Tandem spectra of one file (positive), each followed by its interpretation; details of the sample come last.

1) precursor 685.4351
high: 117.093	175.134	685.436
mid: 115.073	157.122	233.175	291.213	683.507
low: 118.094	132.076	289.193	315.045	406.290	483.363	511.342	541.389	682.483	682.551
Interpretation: Ion formula probably C42H63NaO4P+. This ion alone may not settle the call. RT 525 s.

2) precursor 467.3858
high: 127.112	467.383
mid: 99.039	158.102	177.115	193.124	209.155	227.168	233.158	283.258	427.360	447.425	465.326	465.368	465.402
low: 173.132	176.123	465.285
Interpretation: Composition C30H52NaO2+; not identified further. This ion alone may not settle the call. RT 524 s.

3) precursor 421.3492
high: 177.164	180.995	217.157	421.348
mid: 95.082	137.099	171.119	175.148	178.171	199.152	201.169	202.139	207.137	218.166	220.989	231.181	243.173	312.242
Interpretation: Ion formula probably C30H45O+. A better scan would help confirm this. RT 523 s.

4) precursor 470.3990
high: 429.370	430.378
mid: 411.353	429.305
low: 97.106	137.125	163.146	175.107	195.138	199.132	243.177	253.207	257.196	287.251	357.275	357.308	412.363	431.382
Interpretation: Ion formula probably C31H52NO2+. This ion alone may not settle the call. Estimated probability 0.64. RT 530 s.
Peaks: m/z 429.370 C29H49O2+; m/z 357.275 C24H37O2+; m/z 195.138 C12H19O2+; m/z 163.146 C12H19+

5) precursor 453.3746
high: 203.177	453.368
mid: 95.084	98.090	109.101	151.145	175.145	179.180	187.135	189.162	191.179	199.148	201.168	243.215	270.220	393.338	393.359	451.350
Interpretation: Composition C31H49O2+; not identified further. A better scan would help confirm this. Some main peaks are unassigned, so the spectrum may be mixed. RT 537 s.

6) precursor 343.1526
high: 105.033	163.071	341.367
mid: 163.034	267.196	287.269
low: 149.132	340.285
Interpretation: Tentatively Di(propylene glycol) dibenzoate, CC(COCC(C)OC(=O)c1ccccc1)OC(=O)c1ccccc1 (C20H22O5, [M+H]+). Some main peaks are unassigned, so the spectrum may be mixed. RT 537 s.

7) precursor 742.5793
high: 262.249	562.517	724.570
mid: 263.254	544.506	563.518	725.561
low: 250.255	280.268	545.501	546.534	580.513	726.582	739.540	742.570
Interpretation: Ion formula probably C42H80NO9+. A better scan would help confirm this. RT 537 s.

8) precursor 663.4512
high: 327.082	383.141	439.208	495.266	551.327	663.445
mid: 440.208	496.257	552.323	607.310	607.382	608.400	661.405	661.461
low: 199.154	251.027	363.171	384.147
Interpretation: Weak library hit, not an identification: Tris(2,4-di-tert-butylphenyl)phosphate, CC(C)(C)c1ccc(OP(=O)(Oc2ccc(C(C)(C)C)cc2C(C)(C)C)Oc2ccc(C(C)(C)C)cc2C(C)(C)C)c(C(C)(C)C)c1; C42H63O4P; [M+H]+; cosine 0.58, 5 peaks. RT 524 s.

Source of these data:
Species: Homo sapiens
Mass spectrometer: maXis
Material: skin swab
Extract: 80% methanol
Treatment: decomposition of donor body outdoors
Method: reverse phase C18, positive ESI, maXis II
Clinical group: deceased
Project: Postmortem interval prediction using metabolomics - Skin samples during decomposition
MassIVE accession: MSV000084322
